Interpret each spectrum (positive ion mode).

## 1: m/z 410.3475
(85.101,18) (C6H13+)
(89.060,100)
(97.101,3)
(99.116,2)
(107.070,3)
(133.086,46)
(151.097,4) (C6H15O4+)
(177.112,8)
(195.123,3)
(239.149,16) (C10H23O6+ (loss of C11H25N))
(243.232,6)
(393.321,33) (C21H45O6+ (loss of NH3))
Annotation: [M+NH4]+ of C21H44O6; a weak lead is 2-[2-[2-[2-(2-undecoxyethoxy)ethoxy]ethoxy]ethoxy]ethanol, CCCCCCCCCCCOCCOCCOCCOCCOCCO or something close to it. (p = 0.66). Elutes at 376 s.
Chance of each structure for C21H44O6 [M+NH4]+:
0.66 2-[2-[2-[2-(2-undecoxyethoxy)ethoxy]ethoxy]ethoxy]ethanol, CCCCCCCCCCCOCCOCCOCCOCCOCCO
0.05 CC(C)CCCCCCCCOCCOCCOCCOCCOCCO
0.29 not listed

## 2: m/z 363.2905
(81.070,27) (C6H9+)
(85.101,43) (C6H13+)
(89.060,100)
(93.070,19) (C7H9+)
(95.085,41) (C7H11+)
(97.101,8) (C7H13+)
(99.044,14) (C5H7O2+)
(105.070,10) (C8H9+)
(107.085,27) (C8H11+)
(109.065,15) (C7H9O+)
(109.101,39) (C8H13+)
(111.081,8) (C7H11O+)
(111.116,7) (C8H15+)
(119.086,13) (C9H11+)
(121.101,23) (C9H13+)
(123.080,33) (C8H11O+)
(123.117,12) (C9H15+)
(125.096,30)
(133.086,40)
(133.101,14) (C10H13+)
(135.116,19) (C10H15+)
(137.096,7) (C9H13O+)
(141.091,9) (C8H13O2+)
(145.101,10) (C11H13+)
(147.117,14) (C11H15+)
(149.096,7) (C10H13O+)
(149.132,11) (C11H17+)
(159.117,9) (C12H15+)
(161.132,15) (C12H17+)
(173.133,7) (C13H17+ (loss of C10H22O3))
(175.148,11) (C13H19+ (loss of C10H20O3))
(177.112,8)
(189.164,9) (C14H21+ (loss of C9H18O3))
(195.123,33)
(235.131,6)
(345.243,8)
Annotation: Ion formula probably C23H39O3+. Another ion of the same compound would help confirm this. (p = 0.61). Elutes at 376 s.

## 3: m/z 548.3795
(79.054,8) (C6H7+)
(81.070,8) (C6H9+)
(83.086,13) (C6H11+)
(89.059,5) (C4H9O2+)
(97.101,58) (C7H13+)
(107.085,18) (C8H11+)
(109.101,10) (C8H13+)
(119.086,7) (C9H11+)
(125.096,100)
(127.112,35) (C8H15O+)
(135.080,4) (C9H11O+)
(143.106,12) (C8H15O2+)
(145.101,5) (C11H13+)
(153.091,12) (C9H13O2+)
(171.101,13) (C9H15O3+)
(189.112,75) (C9H17O4+)
(199.132,6) (C11H19O3+)
(201.148,32) (C11H21O3+)
(227.128,55) (C12H19O4+)
(245.137,15) (C12H21O5+)
(249.280,5)
(269.165,5)
(318.984,5)
(343.247,34) (C19H35O5+)
(369.227,35)
(371.242,41) (C20H35O6+ (loss of C8H19NO3))
(387.237,40) (C20H35O7+ (loss of C8H19NO2))
(506.527,5)
(513.341,45) (C28H49O8+ (loss of H2O + NH3))
Annotation: Ion formula probably C28H54NO9+. Elutes at 377 s.

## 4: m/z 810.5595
(81.070,3)
(85.101,14) (C6H13+)
(86.936,3)
(87.044,28) (C4H7O2+)
(89.060,100) (C4H9O2+)
(107.086,5) (C8H11+)
(119.086,4)
(121.065,13) (C8H9O+)
(131.071,7) (C6H11O3+)
(131.892,4)
(133.086,48) (C6H13O3+)
(135.081,5) (C9H11O+)
(147.080,10) (C10H11O+)
(149.096,7) (C10H13O+)
(177.112,12) (C8H17O4+)
(191.105,5)
(223.151,4)
(247.205,27) (C17H27O+)
(291.232,18) (C19H31O2+)
(335.256,5)
(440.911,4)
(682.770,5)
(767.537,4)
(793.549,5)
(810.549,11) (C41H80NO14+ precursor)
Annotation: [M+NH4]+ of C41H76O14; a weak lead is CCCCCCCCCc1ccc(OCCOCCOCCOCCOCCOCCOCCOCCOCCOCCOCCOCCOCCO)cc1 or something close to it. (p = 0.52). Elutes at 378 s.
Chance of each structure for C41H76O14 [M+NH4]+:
0.23 CCCCCCCCCc1ccc(OCCOCCOCCOCCOCCOCCOCCOCCOCCOCCOCCOCCOCCO)cc1
0.05 CCCCCCC(C)(C)c1ccc(OCCOCCOCCOCCOCCOCCOCCOCCOCCOCCOCCOCCOCCO)cc1
0.05 CCC(C)CCC(CC)c1ccc(OCCOCCOCCOCCOCCOCCOCCOCCOCCOCCOCCOCCOCCO)cc1
0.03 CCCCCC(C)(CC)c1ccc(OCCOCCOCCOCCOCCOCCOCCOCCOCCOCCOCCOCCOCCO)cc1
0.64 not listed

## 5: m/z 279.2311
(79.054,15) (C6H7+)
(81.070,98) (C6H9+ (loss of C12H22O2))
(83.049,7) (C5H7O+ (loss of C13H24O))
(83.086,9) (C6H11+ (loss of C12H20O2))
(85.065,8) (C5H9O+ (loss of C13H22O))
(91.054,7) (C7H7+ (loss of C11H24O2))
(93.070,23) (C7H9+ (loss of C11H22O2))
(95.085,100) (C7H11+ (loss of C11H20O2))
(97.065,9) (C6H9O+ (loss of C12H22O))
(97.101,8) (C7H13+ (loss of C11H18O2))
(99.080,7) (C6H11O+ (loss of C12H20O))
(105.070,7) (C8H9+ (loss of C10H22O2))
(107.086,22) (C8H11+ (loss of C10H20O2))
(109.101,71) (C8H13+ (loss of C10H18O2))
(111.080,8) (C7H11O+ (loss of C11H20O))
(119.085,8) (C9H11+ (loss of C9H20O2))
(121.101,31) (C9H13+ (loss of C9H18O2))
(123.117,27) (C9H15+ (loss of C9H16O2))
(125.096,18)
(127.111,6) (C8H15O+ (loss of C10H16O))
(131.085,6) (C10H11+ (loss of C8H20O2))
(133.101,10) (C10H13+ (loss of C8H18O2))
(135.117,16) (C10H15+ (loss of C8H16O2))
(137.133,8) (C10H17+ (loss of C8H14O2))
(145.101,10) (C11H13+ (loss of C7H18O2))
(147.117,9) (C11H15+ (loss of C7H16O2))
(149.096,7) (C10H13O+ (loss of C8H18O))
(149.133,8) (C11H17+ (loss of C7H14O2))
(151.112,7) (C10H15O+ (loss of C8H16O))
(159.116,6)
(161.132,6) (C12H17+ (loss of C6H14O2))
(169.122,24) (C10H17O2+ (loss of C8H14))
(173.133,8)
(243.211,8) (C18H27+ (loss of 2 H2O))
(261.222,14) (C18H29O+ (loss of H2O))
(279.232,80) (C18H31O2+ precursor)
Annotation: Likely the lipid FA 18:3 (C18H30O2, [M+H]+). (p = 0.82). Elutes at 379 s.

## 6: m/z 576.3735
(79.054,6) (C6H7+)
(81.070,5) (C6H9+)
(83.049,5) (C5H7O+)
(83.086,11) (C6H11+)
(93.070,5) (C7H9+)
(97.101,54) (C7H13+)
(99.052,2)
(107.085,12) (C8H11+)
(109.101,10) (C8H13+)
(111.080,3)
(125.096,71)
(127.111,15) (C8H15O+)
(135.080,7) (C9H11O+)
(143.106,3)
(153.091,9) (C9H13O2+)
(171.102,16) (C9H15O3+)
(189.112,57) (C9H17O4+)
(201.149,4)
(227.128,100) (C12H19O4+)
(245.139,8) (C12H21O5+)
(371.243,59) (C20H35O6+)
(396.962,2)
(397.222,54)
(415.232,43) (C21H35O8+ (loss of C8H19NO2))
(458.527,2)
(541.337,39) (C29H49O9+ (loss of H2O + NH3))
(542.499,3)
Annotation: Ion formula probably C29H54NO10+. Elutes at 379 s.

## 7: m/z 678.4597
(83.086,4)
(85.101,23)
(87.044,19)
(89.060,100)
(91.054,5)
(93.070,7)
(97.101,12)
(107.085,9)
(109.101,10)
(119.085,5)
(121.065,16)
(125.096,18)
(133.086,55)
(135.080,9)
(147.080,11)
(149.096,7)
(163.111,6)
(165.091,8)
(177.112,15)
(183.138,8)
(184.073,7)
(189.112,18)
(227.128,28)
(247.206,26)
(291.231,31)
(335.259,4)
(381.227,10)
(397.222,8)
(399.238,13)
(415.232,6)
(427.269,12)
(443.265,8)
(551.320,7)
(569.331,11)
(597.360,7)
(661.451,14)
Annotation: Small ions: 163.111 C11H15O+, 149.096 C10H13O+, 135.080 C9H11O+, 133.086 C6H13O3+, 121.065 C8H9O+, 109.101 C8H13+, 107.085 C8H11+, 97.101 C7H13+, 93.070 C7H9+, 89.060 C4H9O2+, 87.044 C4H7O2+, 85.101 C6H13+. Possible markers: 133.086 (polyethylene glycol unit), 89.060 (polyethylene glycol unit). Ranked ion formulas (unconfirmed): C38H64NO9+ 0.13. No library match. Elutes at 379 s.

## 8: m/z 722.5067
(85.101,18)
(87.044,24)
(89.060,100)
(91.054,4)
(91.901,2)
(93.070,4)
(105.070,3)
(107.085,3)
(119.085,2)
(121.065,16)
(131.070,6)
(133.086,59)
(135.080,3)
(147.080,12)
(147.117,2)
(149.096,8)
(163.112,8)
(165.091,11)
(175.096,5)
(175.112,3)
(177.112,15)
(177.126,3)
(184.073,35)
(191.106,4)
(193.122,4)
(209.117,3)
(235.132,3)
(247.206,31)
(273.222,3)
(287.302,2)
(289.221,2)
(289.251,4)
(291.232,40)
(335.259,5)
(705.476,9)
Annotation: Small ions: 163.112 C11H15O+, 133.086 C6H13O3+, 131.070 C6H11O3+, 121.065 C8H9O+, 89.060 C4H9O2+, 87.044 C4H7O2+, 85.101 C6H13+. Possible markers: 133.086 (polyethylene glycol unit), 89.060 (polyethylene glycol unit). Ranked ion formulas (unconfirmed): C36H73N3O9P+ 0.08. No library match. Elutes at 380 s.

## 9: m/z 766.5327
(85.101,23) (C6H13+)
(87.044,27) (C4H7O2+)
(89.060,100) (C4H9O2+)
(93.070,5) (C7H9+)
(107.086,7) (C8H11+)
(119.085,7) (C9H11+)
(121.065,16) (C8H9O+)
(131.070,6) (C6H11O3+)
(133.086,59) (C6H13O3+)
(135.080,5) (C9H11O+)
(142.015,4)
(145.100,6)
(147.080,14) (C10H11O+)
(149.097,5) (C10H13O+)
(163.111,9) (C11H15O+)
(165.091,9) (C10H13O2+)
(177.112,9) (C8H17O4+)
(191.105,4)
(218.842,4)
(247.205,29) (C17H27O+)
(291.232,25) (C19H31O2+)
(634.163,5)
(749.498,7)
Annotation: [M+NH4]+ of C39H72O13; a weak lead is CCCCCCCCCc1ccc(OCCOCCOCCOCCOCCOCCOCCOCCOCCOCCOCCOCCO)cc1 or something close to it. (p = 0.52). Elutes at 380 s.
Chance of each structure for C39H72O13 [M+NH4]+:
0.33 CCCCCCCCCc1ccc(OCCOCCOCCOCCOCCOCCOCCOCCOCCOCCOCCOCCO)cc1
0.04 CCCCCCC(C)(C)c1ccc(OCCOCCOCCOCCOCCOCCOCCOCCOCCOCCOCCOCCO)cc1
0.63 not listed

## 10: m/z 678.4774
(85.101,23) (C6H13+)
(87.044,18) (C4H7O2+)
(89.060,100) (C4H9O2+)
(93.070,4) (C7H9+)
(95.086,3)
(97.101,5) (C7H13+)
(107.086,4)
(109.101,4)
(119.049,3)
(121.065,25) (C8H9O+)
(121.101,3)
(125.096,8)
(131.070,4) (C6H11O3+)
(133.086,57) (C6H13O3+)
(135.080,7) (C9H11O+)
(147.080,13) (C10H11O+)
(149.096,6) (C10H13O+)
(163.112,5) (C11H15O+)
(165.091,11) (C10H13O2+)
(175.096,5) (C8H15O4+)
(177.112,16) (C8H17O4+)
(184.073,3)
(189.112,4)
(193.122,3)
(227.128,10) (C12H19O4+)
(247.205,39) (C17H27O+)
(273.220,3)
(291.231,33) (C19H31O2+)
(335.258,5) (C21H35O3+)
(397.223,3)
(399.237,4)
(427.270,3)
(535.311,3)
(569.332,3)
(661.451,11) (C35H65O11+ (loss of NH3))
(678.484,8) (C35H68NO11+ precursor)
Annotation: [M+NH4]+ of C35H64O11; a weak lead is CCCCCCCCCc1ccc(OCCOCCOCCOCCOCCOCCOCCOCCOCCOCCO)cc1 or something close to it. Likely class: Phenol ethers. (p = 0.52). Elutes at 380 s.
Chance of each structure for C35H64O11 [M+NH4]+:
0.18 CCCCCCCCCc1ccc(OCCOCCOCCOCCOCCOCCOCCOCCOCCOCCO)cc1
0.14 CCCCCCC(C)(C)c1ccc(OCCOCCOCCOCCOCCOCCOCCOCCOCCOCCO)cc1
0.06 CC(C)CC(C)CC(C)c1ccc(OCCOCCOCCOCCOCCOCCOCCOCCOCCOCCO)cc1
0.62 not listed

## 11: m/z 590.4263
(85.101,26) (C6H13+)
(87.044,12) (C4H7O2+)
(89.060,100)
(91.054,3)
(93.070,6) (C7H9+)
(107.085,2)
(119.086,2)
(121.065,34) (C8H9O+)
(131.070,4)
(133.086,51)
(135.080,3)
(147.080,12) (C10H11O+)
(149.096,6) (C10H13O+)
(163.112,3)
(165.091,18) (C10H13O2+)
(177.112,13)
(177.128,2)
(191.107,3)
(209.117,4) (C12H17O3+)
(247.206,35) (C17H27O+)
(273.222,2)
(291.232,36) (C19H31O2+)
(335.258,4)
(447.259,8) (C22H39O9+ (loss of C9H21N))
(573.399,15) (C31H57O9+ (loss of NH3))
Annotation: [M+NH4]+ of C31H56O9; a weak lead is CCCCCCCCCc1ccc(OCCOCCOCCOCCOCCOCCOCCOCCO)cc1 or something close to it. Likely class: Phenol ethers. (p = 0.52). Elutes at 382 s.
Chance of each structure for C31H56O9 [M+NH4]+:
0.30 CCCCCCCCCc1ccc(OCCOCCOCCOCCOCCOCCOCCOCCO)cc1
0.20 CCCCCCC(C)(C)c1ccc(OCCOCCOCCOCCOCCOCCOCCOCCO)cc1
0.50 not listed

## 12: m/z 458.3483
(81.070,3)
(85.101,33) (C6H13+)
(87.044,3)
(89.060,92)
(91.054,4)
(93.070,13) (C7H9+)
(95.049,4)
(103.054,2)
(107.085,4) (C8H11+)
(109.101,3)
(119.049,3)
(119.085,3)
(121.065,100) (C8H9O+)
(121.101,4)
(133.086,53)
(135.081,4) (C9H11O+)
(147.080,13) (C10H11O+)
(149.096,3)
(163.111,3)
(165.091,51) (C10H13O2+)
(177.112,10)
(177.127,4) (C12H17O+)
(207.138,3)
(209.117,21) (C12H17O3+)
(221.138,2)
(227.127,2)
(247.206,27) (C17H27O+)
(271.153,3)
(291.232,25)
(315.180,72) (C16H27O6+ (loss of C9H21N))
(335.257,3)
(376.983,2)
(441.322,25) (C25H45O6+ (loss of NH3))
Annotation: [M+NH4]+ of C25H44O6; a weak lead is CCCCCCCCCc1ccc(OCCOCCOCCOCCOCCO)cc1 or something close to it. (p = 0.51). Elutes at 383 s.
Chance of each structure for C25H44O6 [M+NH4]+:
0.28 CCCCCCC(C)(C)c1ccc(OCCOCCOCCOCCOCCO)cc1
0.14 CCCCCCCCCc1ccc(OCCOCCOCCOCCOCCO)cc1
0.58 not listed

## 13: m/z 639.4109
(81.070,7) (C6H9+)
(93.070,6) (C7H9+)
(95.086,15) (C7H11+)
(107.085,14) (C8H11+)
(119.085,7) (C9H11+)
(135.042,5) (C6H8NaO2+)
(149.095,5) (C10H13O+)
(496.420,6)
(533.866,5)
(626.449,7)
(639.408,100) (C33H60NaO10+ precursor)
Annotation: Tentatively Nonoxynol-9, CCCCCCCCCc1ccc(OCCOCCOCCOCCOCCOCCOCCOCCOCCO)cc1 (C33H60O10, [M+Na]+). Another ion of the same compound would help confirm this. (p = 0.64). Elutes at 383 s.

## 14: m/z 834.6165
(83.085,3)
(85.101,31) (C6H13+)
(87.044,19) (C4H7O2+)
(89.060,100) (C4H9O2+)
(97.101,4) (C7H13+)
(98.020,2)
(111.117,3)
(113.133,3)
(117.091,9) (C6H13O2+)
(131.071,3)
(133.086,58) (C6H13O3+)
(177.112,12) (C8H17O4+)
(212.868,3)
(284.935,3)
(353.796,3)
(353.842,2)
(519.218,3)
(538.055,3)
(634.905,3)
(834.610,7) (C41H88NO15+ precursor)
Annotation: [M+NH4]+ of C41H84O15; a weak lead is CCCCCCCCCCCCCOCCOCCOCCOCCOCCOCCOCCOCCOCCOCCOCCOCCOCCOCCO or something close to it. Likely class: Organooxygen compounds. (p = 0.51). Elutes at 385 s.
Chance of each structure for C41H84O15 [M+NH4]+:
0.37 CCCCCCCCCCCCCOCCOCCOCCOCCOCCOCCOCCOCCOCCOCCOCCOCCOCCOCCO
0.05 CC(C)CCCCCCCCCCOCCOCCOCCOCCOCCOCCOCCOCCOCCOCCOCCOCCOCCOCCO
0.58 not listed

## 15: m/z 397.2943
(85.101,27) (C6H13+)
(89.060,54)
(91.054,6) (C7H7+)
(93.070,14) (C7H9+)
(95.049,5) (C6H7O+)
(103.054,2)
(107.085,3)
(119.049,3)
(119.085,3)
(121.065,100) (C8H9O+)
(133.086,24)
(145.101,2)
(147.080,10) (C10H11O+)
(159.117,2)
(165.091,47) (C10H13O2+)
(177.112,5)
(183.101,3)
(209.117,9) (C12H17O3+ (loss of C11H24O2))
(247.206,8) (C17H27O+ (loss of C6H14O4))
(271.154,39) (C14H23O5+ (loss of C9H18))
(291.232,4)
Annotation: [M+H]+ of C23H40O5; a weak lead is nonoxynol 4, CCCCCCCCCc1ccc(OCCOCCOCCOCCO)cc1 or something close to it. (p = 0.51). Elutes at 385 s.
Chance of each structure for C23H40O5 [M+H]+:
0.25 CCCCCCC(C)(C)c1ccc(OCCOCCOCCOCCO)cc1
0.19 nonoxynol 4, CCCCCCCCCc1ccc(OCCOCCOCCOCCO)cc1
0.56 not listed

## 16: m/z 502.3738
(85.101,23) (C6H13+)
(87.044,7) (C4H7O2+)
(89.060,100)
(91.054,4) (C7H7+)
(93.070,8) (C7H9+)
(119.049,3)
(119.086,2)
(121.065,71) (C8H9O+)
(133.086,56)
(135.080,5) (C9H11O+)
(147.080,15) (C10H11O+)
(149.096,5) (C10H13O+)
(163.111,4)
(165.091,40) (C10H13O2+)
(177.112,14)
(209.117,14) (C12H17O3+)
(247.206,30) (C17H27O+)
(271.154,4)
(291.231,29)
(315.179,3)
(335.257,3)
(359.206,31) (C18H31O7+ (loss of C9H21N))
(485.347,20) (C27H49O7+ (loss of NH3))
Annotation: [M+NH4]+ of C27H48O7; a weak lead is CCCCCCCCCc1ccc(OCCOCCOCCOCCOCCOCCO)cc1 or something close to it. Likely class: Benzene and substituted derivatives. (p = 0.51). Elutes at 386 s.
Chance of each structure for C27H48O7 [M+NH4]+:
0.21 CCCCCCC(C)(C)c1ccc(OCCOCCOCCOCCOCCOCCO)cc1
0.14 CCCCCCCCCc1ccc(OCCOCCOCCOCCOCCOCCO)cc1
0.65 not listed

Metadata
Organism listed for the study: Homo sapiens
Acquired on: Q Exactive
Study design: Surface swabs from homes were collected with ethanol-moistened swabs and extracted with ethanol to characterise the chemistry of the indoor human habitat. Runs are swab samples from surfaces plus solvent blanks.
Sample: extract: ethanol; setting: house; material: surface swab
Dataset: Homechem LCMS data
